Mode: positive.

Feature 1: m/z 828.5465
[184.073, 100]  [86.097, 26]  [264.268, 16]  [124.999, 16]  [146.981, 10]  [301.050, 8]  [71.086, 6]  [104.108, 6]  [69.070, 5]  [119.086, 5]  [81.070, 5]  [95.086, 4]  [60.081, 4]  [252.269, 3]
Ion formula probably C46H80NNaO8P+. Estimated probability 0.75.
Annotated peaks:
  264.268 = C18H34N+
  146.981 = C2H5NaO4P+
  119.086 = C9H11+
  104.108 = C5H14NO+
  95.086 = C7H11+
  86.097 = C5H12N+
  81.070 = C6H9+
  71.086 = C5H11+
  69.070 = C5H9+
  60.081 = C3H10N+

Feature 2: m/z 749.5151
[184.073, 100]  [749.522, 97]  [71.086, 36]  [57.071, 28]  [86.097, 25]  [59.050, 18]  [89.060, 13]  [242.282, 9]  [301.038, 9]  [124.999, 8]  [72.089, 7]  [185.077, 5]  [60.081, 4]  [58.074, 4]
By mass alone: 89.060 C4H9O2+, 86.097 C5H12N+, 71.086 C5H11+, 59.050 C3H7O+, 57.071 C4H9+.

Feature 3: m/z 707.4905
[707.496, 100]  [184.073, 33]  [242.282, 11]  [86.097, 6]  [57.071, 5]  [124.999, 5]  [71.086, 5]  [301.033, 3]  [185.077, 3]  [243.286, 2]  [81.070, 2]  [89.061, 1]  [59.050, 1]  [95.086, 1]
By mass alone: 86.097 C5H12N+, 81.070 C6H9+, 71.086 C5H11+, 57.071 C4H9+.

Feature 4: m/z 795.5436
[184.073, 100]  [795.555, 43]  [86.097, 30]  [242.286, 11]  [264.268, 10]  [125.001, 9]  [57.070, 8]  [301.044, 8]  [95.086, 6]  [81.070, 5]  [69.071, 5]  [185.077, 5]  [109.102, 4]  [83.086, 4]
By mass alone: 95.086 C7H11+, 86.097 C5H12N+, 81.070 C6H9+, 57.070 C4H9+.

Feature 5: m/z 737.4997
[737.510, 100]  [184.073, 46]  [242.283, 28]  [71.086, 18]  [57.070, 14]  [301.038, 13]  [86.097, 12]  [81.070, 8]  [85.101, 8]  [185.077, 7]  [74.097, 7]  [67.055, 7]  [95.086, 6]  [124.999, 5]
By mass alone: 95.086 C7H11+, 86.097 C5H12N+, 85.101 C6H13+, 81.070 C6H9+, 74.097 C4H12N+, 71.086 C5H11+, 67.055 C5H7+, 57.070 C4H9+.

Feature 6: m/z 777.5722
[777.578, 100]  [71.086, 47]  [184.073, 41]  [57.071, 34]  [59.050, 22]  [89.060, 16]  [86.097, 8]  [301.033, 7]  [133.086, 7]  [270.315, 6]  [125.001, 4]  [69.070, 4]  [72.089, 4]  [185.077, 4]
By mass alone: 133.086 C6H13O3+, 89.060 C4H9O2+, 86.097 C5H12N+, 71.086 C5H11+, 69.070 C5H9+, 59.050 C3H7O+, 57.071 C4H9+. Often a marker: 89.060 (polyethylene glycol unit); isomers are possible.

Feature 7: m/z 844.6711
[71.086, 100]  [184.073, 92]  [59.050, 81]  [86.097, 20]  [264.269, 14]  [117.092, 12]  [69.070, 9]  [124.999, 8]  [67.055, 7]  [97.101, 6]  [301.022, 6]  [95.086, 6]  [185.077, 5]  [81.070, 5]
By mass alone: 97.101 C7H13+, 95.086 C7H11+, 86.097 C5H12N+, 81.070 C6H9+, 71.086 C5H11+, 69.070 C5H9+, 67.055 C5H7+, 59.050 C3H7O+.

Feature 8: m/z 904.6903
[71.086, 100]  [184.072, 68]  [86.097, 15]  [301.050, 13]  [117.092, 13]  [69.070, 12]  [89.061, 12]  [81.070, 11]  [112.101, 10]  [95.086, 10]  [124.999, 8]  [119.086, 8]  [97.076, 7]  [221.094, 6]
By mass alone: 119.086 C9H11+, 117.092 C6H13O2+, 97.076 C5H9N2+, 95.086 C7H11+, 86.097 C5H12N+, 81.070 C6H9+, 71.086 C5H11+, 69.070 C5H9+.

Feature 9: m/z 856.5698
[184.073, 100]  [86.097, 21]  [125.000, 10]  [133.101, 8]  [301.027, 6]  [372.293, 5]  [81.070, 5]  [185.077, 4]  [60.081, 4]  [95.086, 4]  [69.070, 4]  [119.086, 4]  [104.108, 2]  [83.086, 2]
By mass alone: 133.101 C10H13+, 86.097 C5H12N+.

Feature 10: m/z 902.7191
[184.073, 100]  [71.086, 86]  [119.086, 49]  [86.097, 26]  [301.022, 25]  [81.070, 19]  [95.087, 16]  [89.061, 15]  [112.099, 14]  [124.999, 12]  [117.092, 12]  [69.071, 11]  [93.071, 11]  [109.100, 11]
By mass alone: 119.086 C9H11+, 117.092 C6H13O2+, 86.097 C5H12N+, 81.070 C6H9+, 71.086 C5H11+.

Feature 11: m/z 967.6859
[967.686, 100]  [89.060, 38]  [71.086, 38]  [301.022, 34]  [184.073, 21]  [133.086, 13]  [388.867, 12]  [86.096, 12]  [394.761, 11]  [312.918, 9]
By mass alone: 133.086 C6H13O3+, 89.060 C4H9O2+, 86.096 C5H12N+, 71.086 C5H11+. Often a marker: 133.086 (polyethylene glycol unit), 89.060 (polyethylene glycol unit); isomers are possible.

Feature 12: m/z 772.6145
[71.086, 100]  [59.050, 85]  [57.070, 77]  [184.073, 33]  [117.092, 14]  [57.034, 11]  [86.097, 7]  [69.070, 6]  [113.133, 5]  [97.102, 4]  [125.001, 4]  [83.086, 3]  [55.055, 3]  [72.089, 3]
By mass alone: 117.092 C6H13O2+, 86.097 C5H12N+, 71.086 C5H11+, 69.070 C5H9+, 59.050 C3H7O+, 57.070 C4H9+, 57.034 C3H5O+.

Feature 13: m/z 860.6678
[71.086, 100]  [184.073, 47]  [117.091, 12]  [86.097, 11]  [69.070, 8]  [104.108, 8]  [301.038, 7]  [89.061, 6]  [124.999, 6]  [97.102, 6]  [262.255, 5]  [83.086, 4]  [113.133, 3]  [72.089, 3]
By mass alone: 117.091 C6H13O2+, 104.108 C5H14NO+, 97.102 C7H13+, 86.097 C5H12N+, 71.086 C5H11+, 69.070 C5H9+.

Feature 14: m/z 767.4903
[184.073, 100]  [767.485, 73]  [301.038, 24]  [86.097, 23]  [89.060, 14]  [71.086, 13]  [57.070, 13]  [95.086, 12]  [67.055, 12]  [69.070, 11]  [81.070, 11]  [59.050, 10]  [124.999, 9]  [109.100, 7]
By mass alone: 95.086 C7H11+, 89.060 C4H9O2+, 86.097 C5H12N+, 81.070 C6H9+, 71.086 C5H11+, 69.070 C5H9+, 67.055 C5H7+, 59.050 C3H7O+, 57.070 C4H9+.

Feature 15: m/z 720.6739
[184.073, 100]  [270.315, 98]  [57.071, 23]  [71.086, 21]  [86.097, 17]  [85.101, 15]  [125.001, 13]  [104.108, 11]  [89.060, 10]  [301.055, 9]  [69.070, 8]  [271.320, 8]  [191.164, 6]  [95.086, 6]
By mass alone: 104.108 C5H14NO+, 95.086 C7H11+, 89.060 C4H9O2+, 86.097 C5H12N+, 85.101 C6H13+, 71.086 C5H11+, 69.070 C5H9+, 57.071 C4H9+.

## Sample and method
Species named by the depositors: Rattus norvegicus
Acquired on: Thermo Q Exactive HF-X Orbitrap
Method: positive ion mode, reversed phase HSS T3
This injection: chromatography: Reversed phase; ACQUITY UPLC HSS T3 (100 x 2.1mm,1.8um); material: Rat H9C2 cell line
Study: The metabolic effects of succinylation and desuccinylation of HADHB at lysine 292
